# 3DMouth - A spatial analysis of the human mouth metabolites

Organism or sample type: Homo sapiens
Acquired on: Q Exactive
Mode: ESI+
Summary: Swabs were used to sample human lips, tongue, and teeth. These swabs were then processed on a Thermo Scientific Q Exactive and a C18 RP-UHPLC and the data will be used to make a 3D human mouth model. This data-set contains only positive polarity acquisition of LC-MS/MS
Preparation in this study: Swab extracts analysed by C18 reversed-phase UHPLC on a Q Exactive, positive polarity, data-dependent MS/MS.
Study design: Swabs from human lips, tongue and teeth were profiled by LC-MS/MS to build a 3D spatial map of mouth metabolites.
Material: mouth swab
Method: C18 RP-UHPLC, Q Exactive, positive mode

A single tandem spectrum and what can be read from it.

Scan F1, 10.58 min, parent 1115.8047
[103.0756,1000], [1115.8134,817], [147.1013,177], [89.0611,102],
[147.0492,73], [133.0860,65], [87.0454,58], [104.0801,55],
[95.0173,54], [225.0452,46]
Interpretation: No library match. No formula scored well. Fragments with one fitting formula: 89.0611 C4H9O2+, 87.0454 C4H7O2+.
